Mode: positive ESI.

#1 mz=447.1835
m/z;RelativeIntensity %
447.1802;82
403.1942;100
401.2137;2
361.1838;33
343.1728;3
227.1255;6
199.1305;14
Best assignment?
Losses from the precursor: CO2 to 403.1942, C3H2O3 to 361.1838. Candidate ion formulas, none certain: C18H32NaO11+ 0.45. RT 2.7 min.

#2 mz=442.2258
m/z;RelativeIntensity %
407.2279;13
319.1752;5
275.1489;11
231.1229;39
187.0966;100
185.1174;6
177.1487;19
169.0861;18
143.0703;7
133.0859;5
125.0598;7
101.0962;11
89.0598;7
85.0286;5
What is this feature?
By mass alone: 143.0703 C7H11O3+, 133.0859 C6H13O3+, 125.0598 C7H9O2+, 101.0962 C6H13O+, 89.0598 C4H9O2+. Candidate ion formulas, none certain: C22H36NO6S+ 0.35. RT 2.7 min.

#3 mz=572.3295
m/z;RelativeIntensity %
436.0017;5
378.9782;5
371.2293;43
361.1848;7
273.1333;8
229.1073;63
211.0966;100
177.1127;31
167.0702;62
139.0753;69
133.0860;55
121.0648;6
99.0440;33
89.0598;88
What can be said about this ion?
Candidate ion formulas, none certain: C25H50NO13+ 0.68. Top candidate: [M+NH4]+ of C25H46O13. Under C25H50NO13+: fragments: 371.2293 C16H35O9+, 273.1333 C13H21O6+, 229.1073 C11H17O5+, 211.0966 C11H15O4+, 177.1127 C8H17O4+, 167.0702 C9H11O3+, 139.0753 C8H11O2+, 133.0860 C6H13O3+, 121.0648 C8H9O+, 99.0440 C5H7O2+, 89.0598 C4H9O2+. RT 2.8 min.

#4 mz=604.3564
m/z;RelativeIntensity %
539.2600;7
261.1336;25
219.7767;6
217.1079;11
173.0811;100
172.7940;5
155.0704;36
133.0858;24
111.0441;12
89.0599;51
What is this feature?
Tentatively O=C(O)CCCCC(=O)OCCOCCOCCOCCOCCOCCOCCOCCOCCOCCO or a related isomer (C26H50O14, [M+NH4]+). Confidence 0.51. RT 2.8 min.
Ranked candidates for C26H50O14 [M+NH4]+: O=C(O)CCCCC(=O)OCCOCCOCCOCCOCCOCCOCCOCCOCCOCCO (0.43) | none of these (0.57)
Fragment ions: 89.0599 C4H9O2+ | 111.0441 C6H7O2+ | 133.0858 C6H13O3+ | 155.0704 C8H11O3+ | 173.0811 C8H13O4+ | 217.1079 C10H17O5+ | 261.1336 C12H21O6+

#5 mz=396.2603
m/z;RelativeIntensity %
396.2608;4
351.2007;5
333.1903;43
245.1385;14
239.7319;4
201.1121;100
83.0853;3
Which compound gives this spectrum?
Candidate ion formulas, none certain: C18H38NO8+ 0.56. Top candidate: [M+NH4]+ of C18H34O8. Under C18H38NO8+: main product ions: 351.2007 C16H31O8+, 333.1903 C16H29O7+, 201.1121 C10H17O4+. RT 2.9 min.

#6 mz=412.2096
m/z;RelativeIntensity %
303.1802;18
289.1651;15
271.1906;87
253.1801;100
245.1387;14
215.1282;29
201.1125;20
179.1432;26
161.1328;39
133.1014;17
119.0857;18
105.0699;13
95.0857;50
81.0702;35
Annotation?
Losses from the precursor: C2H8NO4P to 271.1906. By mass alone: 161.1328 C12H17+, 133.1014 C10H13+, 119.0857 C9H11+, 105.0699 C8H9+, 95.0857 C7H11+, 81.0702 C6H9+. Candidate ion formulas, none certain: C19H30N3O7+ 0.11; C17H35NO8P+ 0.08. RT 2.9 min.

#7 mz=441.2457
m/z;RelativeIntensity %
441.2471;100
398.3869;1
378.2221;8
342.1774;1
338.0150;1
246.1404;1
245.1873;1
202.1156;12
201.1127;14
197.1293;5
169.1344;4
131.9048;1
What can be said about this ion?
Tentative composition C21H38NaO8+. This scan alone may not settle the call. RT 2.9 min.

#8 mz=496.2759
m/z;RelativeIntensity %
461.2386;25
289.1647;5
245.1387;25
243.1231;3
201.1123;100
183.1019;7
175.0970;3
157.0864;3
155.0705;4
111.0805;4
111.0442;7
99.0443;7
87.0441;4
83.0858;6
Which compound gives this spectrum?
Losses from the precursor: H2O + NH3 to 461.2386. Candidate ion formulas, none certain: C22H42NO11+ 0.89. Top candidate: [M+NH4]+ of C22H38O11. Under C22H42NO11+: peaks explained: 461.2386 C22H37O10+, 289.1647 C14H25O6+, 245.1387 C12H21O5+, 201.1123 C10H17O4+, 183.1019 C10H15O3+, 155.0705 C8H11O3+, 111.0805 C7H11O+, 111.0442 C6H7O2+, 99.0443 C5H7O2+, 83.0858 C6H11+. RT 3.0 min.

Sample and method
Sample origin: Cucumis melo
Instrument: Q Exactive
Preparation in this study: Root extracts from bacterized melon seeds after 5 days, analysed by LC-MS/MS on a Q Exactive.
Sample metadata: treatment: uninoculated control; setting: root position: inicio; time: 5 days; material: seed root
Data set: Bacterized roots 3
